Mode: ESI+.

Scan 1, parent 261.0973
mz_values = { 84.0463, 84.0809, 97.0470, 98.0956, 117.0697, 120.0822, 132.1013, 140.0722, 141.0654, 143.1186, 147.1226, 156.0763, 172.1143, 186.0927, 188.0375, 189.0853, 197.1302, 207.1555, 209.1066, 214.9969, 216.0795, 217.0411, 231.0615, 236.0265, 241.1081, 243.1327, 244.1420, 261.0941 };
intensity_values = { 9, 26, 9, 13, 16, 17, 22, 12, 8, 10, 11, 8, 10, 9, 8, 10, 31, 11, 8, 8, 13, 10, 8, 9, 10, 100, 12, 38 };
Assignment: By mass alone: 156.0763 C6H10N3O2+, 141.0654 C6H9N2O2+, 98.0956 C6H12N+, 84.0809 C5H10N+. Often a marker: 84.0809 (lysine or pipecolate immonium); isomers are possible. Retention time: 1.2 min.

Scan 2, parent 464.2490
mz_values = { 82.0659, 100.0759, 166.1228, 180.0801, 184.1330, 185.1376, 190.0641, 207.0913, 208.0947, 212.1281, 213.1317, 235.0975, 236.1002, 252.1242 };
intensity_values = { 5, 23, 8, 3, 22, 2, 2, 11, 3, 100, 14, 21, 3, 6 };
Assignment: Tentative composition C25H31N6O3+. What was isolated is the M+1 isotope of that ion. (p = 0.87). Retention time: 3.8 min.

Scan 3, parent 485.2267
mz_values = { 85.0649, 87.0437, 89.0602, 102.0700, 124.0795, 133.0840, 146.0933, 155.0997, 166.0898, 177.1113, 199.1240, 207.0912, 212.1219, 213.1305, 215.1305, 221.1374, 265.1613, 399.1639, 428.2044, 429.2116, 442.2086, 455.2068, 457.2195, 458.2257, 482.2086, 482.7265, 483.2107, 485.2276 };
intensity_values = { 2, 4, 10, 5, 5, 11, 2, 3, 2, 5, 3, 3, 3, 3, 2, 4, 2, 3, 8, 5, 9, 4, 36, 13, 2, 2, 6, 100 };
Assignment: Tentative composition C25H30N6NaO3+. This scan alone may not settle the call. Retention time: 3.8 min.

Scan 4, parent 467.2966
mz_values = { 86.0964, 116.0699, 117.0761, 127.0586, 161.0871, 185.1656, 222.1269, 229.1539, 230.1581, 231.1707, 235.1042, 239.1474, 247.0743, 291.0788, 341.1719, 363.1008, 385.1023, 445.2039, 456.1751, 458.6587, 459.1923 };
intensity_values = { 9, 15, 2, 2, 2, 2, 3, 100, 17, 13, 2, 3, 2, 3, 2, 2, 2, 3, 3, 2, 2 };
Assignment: By mass alone: 116.0699 C5H10NO2+, 86.0964 C5H12N+. Retention time: 1.9 min.

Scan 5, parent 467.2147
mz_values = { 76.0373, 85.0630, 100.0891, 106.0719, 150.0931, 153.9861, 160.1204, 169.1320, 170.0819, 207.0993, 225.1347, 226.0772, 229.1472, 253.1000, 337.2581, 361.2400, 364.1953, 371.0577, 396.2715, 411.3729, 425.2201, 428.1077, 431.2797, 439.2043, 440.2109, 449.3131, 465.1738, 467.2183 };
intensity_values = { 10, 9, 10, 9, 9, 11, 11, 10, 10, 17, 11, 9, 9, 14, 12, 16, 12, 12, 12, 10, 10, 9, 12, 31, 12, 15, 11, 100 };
assignment = ["", "", "", "", "", "", "", "", "C9H11N2Na+•", "C8H11N6O+", "C10H17N4O2+", "C18H10+•", "C15H19NO+•", "", "", "", "", "", "", "", "C24H28N5NaO+•", "", "", "", "", "", "", "C25H28N6NaO2+ (precursor)"]
Assignment: C25H28N6NaO2+; most likely C25H28N6O2 as [M+Na]+. No structure assigned. Class: Benzene and substituted derivatives. This ion alone may not settle the call. (p = 0.77). Retention time: 4.3 min.

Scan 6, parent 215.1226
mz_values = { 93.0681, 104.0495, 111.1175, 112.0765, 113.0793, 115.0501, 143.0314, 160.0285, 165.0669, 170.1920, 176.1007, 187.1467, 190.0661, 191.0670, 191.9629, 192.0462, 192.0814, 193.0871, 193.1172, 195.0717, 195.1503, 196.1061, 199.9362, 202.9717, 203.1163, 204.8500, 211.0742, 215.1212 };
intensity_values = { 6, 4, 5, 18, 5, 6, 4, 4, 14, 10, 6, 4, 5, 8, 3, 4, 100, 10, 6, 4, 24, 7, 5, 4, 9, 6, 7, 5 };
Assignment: By mass alone: 112.0765 C6H10NO+, 111.1175 C8H15+. Retention time: 4.3 min.

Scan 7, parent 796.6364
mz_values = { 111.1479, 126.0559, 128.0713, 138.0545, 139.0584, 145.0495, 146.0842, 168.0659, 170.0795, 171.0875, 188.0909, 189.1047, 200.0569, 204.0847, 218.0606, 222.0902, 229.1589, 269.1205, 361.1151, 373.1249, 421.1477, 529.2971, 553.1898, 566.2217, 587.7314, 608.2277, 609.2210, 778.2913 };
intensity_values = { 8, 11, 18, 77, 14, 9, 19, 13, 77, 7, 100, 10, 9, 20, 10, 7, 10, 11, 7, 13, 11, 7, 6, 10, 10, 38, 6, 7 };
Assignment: By mass alone: 168.0659 C8H10NO3+, 128.0713 C6H10NO2+, 126.0559 C6H8NO2+. Retention time: 2.1 min.

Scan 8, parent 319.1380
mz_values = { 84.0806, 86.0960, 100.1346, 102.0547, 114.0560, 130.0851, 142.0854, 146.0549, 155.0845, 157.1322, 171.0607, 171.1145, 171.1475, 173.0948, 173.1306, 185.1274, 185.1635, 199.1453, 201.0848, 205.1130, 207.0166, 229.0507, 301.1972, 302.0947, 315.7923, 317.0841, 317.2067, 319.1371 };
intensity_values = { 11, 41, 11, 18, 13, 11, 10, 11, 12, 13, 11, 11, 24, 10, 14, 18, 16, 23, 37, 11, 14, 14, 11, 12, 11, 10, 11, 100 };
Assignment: By mass alone: 102.0547 C4H8NO2+, 86.0960 C5H12N+, 84.0806 C5H10N+. Often a marker: 86.0960 (leucine or isoleucine immonium), 84.0806 (lysine or pipecolate immonium); isomers are possible. Retention time: 0.9 min.

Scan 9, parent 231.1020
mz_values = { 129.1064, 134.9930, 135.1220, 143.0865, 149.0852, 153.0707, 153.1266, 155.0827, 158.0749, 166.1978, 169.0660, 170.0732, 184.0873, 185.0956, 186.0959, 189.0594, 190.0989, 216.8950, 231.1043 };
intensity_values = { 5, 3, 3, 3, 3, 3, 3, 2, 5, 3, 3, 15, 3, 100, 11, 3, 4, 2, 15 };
assignment = ["", "", "", "", "", "", "", "", "", "", "", "C12H10O+•", "", "C13H13O+", "", "", "", "", "C14H15O3+ (precursor)"]
Assignment: Tentative composition C14H15O3+. The call may need more than this one scan. (p = 0.58). Retention time: 4.5 min.

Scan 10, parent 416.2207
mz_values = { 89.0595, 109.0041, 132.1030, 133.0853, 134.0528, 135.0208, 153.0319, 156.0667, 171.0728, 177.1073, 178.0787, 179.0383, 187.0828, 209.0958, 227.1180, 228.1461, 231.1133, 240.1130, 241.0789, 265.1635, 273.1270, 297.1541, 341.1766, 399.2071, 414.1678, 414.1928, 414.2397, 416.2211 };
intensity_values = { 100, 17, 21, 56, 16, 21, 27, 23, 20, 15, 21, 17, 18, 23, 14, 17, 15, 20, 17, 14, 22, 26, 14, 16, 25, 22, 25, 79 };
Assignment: By mass alone: 89.0595 C4H9O2+. Often a marker: 89.0595 (polyethylene glycol unit); isomers are possible. Retention time: 2.9 min.

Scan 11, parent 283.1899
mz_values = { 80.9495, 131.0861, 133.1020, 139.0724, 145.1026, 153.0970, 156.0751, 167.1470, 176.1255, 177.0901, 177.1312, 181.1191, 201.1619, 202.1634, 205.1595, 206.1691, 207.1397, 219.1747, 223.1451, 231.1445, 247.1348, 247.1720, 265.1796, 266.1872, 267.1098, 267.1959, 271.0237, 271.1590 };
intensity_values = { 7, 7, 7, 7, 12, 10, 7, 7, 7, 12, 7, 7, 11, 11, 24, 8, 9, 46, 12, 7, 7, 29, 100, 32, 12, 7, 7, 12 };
assignment = ["", "C10H11+", "C10H13+", "", "", "", "", "", "", "", "", "", "", "", "C14H21O+", "", "", "C15H23O+", "", "", "", "", "C16H25O3+", "C16H26O3+•", "", "", "", ""]
Assignment: C16H27O4+; most likely C16H26O4 as [M+H]+. No structure assigned. (p = 0.81). Retention time: 4.2 min.

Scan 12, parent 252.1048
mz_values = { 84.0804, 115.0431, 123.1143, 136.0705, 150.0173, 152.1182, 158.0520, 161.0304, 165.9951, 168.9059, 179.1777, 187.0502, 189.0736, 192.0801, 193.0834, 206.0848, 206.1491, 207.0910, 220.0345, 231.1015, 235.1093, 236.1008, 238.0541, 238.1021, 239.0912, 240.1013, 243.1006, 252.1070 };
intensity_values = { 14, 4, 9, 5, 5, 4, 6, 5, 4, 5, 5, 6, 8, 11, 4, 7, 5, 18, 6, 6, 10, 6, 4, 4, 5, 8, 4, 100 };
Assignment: By mass alone: 84.0804 C5H10N+. Often a marker: 84.0804 (lysine or pipecolate immonium); isomers are possible. Retention time: 4.5 min.

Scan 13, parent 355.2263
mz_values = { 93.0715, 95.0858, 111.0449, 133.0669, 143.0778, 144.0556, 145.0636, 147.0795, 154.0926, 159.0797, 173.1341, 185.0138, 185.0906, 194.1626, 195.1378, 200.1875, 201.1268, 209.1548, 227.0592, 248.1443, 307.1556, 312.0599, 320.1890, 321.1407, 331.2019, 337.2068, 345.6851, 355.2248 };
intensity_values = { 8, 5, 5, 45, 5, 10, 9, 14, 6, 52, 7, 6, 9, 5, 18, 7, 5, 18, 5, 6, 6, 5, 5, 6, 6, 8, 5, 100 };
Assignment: Tentative composition C23H31O3+. Retention time: 4.7 min.

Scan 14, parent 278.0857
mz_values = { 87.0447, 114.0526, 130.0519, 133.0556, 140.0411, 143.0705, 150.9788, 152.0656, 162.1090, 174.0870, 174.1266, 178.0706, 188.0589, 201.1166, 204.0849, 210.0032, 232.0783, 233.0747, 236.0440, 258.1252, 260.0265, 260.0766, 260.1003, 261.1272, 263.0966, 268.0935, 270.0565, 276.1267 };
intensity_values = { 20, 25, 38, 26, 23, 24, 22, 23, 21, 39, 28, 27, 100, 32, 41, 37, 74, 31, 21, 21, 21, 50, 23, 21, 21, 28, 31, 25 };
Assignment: Neutral losses: C2H2O3 to 204.0849. By mass alone: 174.0870 C6H12N3O3+, 143.0705 C7H11O3+, 87.0447 C4H7O2+. Retention time: 0.8 min.

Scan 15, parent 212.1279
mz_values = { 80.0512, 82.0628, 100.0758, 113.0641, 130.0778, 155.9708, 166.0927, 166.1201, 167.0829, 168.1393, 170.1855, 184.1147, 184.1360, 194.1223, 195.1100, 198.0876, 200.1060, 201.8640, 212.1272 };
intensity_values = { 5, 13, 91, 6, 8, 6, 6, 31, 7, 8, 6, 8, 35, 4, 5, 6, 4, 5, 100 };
assignment = ["", "", "C5H10NO+", "", "", "", "", "", "", "C10H18NO+", "", "", "", "", "", "", "", "", "C11H18NO3+ (precursor)"]
Assignment: Tentative composition C11H18NO3+. The call may need more than this one scan. (p = 0.84). Retention time: 3.8 min.

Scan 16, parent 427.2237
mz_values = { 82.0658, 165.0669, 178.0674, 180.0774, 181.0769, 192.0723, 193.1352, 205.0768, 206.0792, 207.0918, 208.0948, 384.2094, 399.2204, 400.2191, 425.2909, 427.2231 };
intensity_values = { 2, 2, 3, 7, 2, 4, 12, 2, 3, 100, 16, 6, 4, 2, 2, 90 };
assignment = ["", "", "", "", "", "", "", "", "", "C14H11N2+", "", "", "", "", "", "C25H27N6O+ (precursor)"]
Assignment: [M+H]+ of C25H26N6O; best candidate, uncertain: Pratosartan, CCCc1nc2c(n1Cc1ccc(-c3ccccc3-c3nn[nH]n3)cc1)C(=O)CCCC2. This scan alone may not settle the call. (p = 0.52). Retention time: 4.1 min.
Candidates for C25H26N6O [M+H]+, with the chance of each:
  Pratosartan, CCCc1nc2c(n1Cc1ccc(-c3ccccc3-c3nn[nH]n3)cc1)C(=O)CCCC2 52%
  something else 48%

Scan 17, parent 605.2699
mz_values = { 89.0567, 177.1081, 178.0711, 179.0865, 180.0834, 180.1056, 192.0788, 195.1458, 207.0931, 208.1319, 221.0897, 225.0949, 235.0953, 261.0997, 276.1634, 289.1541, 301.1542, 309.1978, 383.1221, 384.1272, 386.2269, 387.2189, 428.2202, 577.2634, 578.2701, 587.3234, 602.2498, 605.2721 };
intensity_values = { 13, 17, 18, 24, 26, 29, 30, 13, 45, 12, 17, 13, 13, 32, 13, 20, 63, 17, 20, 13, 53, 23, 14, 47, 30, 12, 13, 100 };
assignment = ["", "", "C6H12NO5+", "C14H11+", "", "", "C11H12O3+•", "C6H19N4O3+", "", "", "", "", "", "", "C19H20N2+•", "C16H21N2O3+", "C17H21N2O3+", "C20H25N2O+", "", "", "", "", "", "", "", "", "", "C31H37N6O7+ (precursor)"]
Assignment: Tentative composition C31H37N6O7+. (p = 0.58). Retention time: 4.1 min.
Candidates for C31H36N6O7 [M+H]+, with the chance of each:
  CCCCC1=NC2(CCCC2)C(=O)N1Cc1ccc(-c2ccccc2-c2nnn(C3OC(C(=O)O)C(O)C(O)C3O)n2)cc1 18%
  something else 82%

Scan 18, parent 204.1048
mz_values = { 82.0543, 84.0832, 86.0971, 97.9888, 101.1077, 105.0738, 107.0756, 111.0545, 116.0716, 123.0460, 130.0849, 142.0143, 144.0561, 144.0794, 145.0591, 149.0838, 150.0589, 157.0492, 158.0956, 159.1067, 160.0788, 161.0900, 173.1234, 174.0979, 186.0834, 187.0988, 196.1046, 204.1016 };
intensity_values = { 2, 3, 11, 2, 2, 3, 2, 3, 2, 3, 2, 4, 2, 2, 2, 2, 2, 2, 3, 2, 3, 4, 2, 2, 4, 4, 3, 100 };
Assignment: By mass alone: 86.0971 C5H12N+. Often a marker: 86.0971 (leucine or isoleucine immonium); isomers are possible. Retention time: 0.7 min.

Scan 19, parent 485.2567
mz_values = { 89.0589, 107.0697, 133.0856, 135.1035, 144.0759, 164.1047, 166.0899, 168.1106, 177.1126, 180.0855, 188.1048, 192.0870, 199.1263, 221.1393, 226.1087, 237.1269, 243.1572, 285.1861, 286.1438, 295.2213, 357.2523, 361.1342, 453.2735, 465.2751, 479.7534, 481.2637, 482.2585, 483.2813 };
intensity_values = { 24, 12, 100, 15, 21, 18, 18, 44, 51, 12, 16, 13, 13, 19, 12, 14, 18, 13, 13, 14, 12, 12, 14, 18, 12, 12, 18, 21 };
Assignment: By mass alone: 144.0759 C5H10N3O2+, 107.0697 C4H11O3+, 89.0589 C4H9O2+. Often a marker: 89.0589 (polyethylene glycol unit); isomers are possible. Retention time: 4.0 min.

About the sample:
Source: Homo sapiens
Instrument: maXis impact HD
Material: stool (fecal swab)
Method: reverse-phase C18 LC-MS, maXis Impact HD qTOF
Extract: 90% ethanol-water
Project: American Gut Phase 1 - Metabolomics
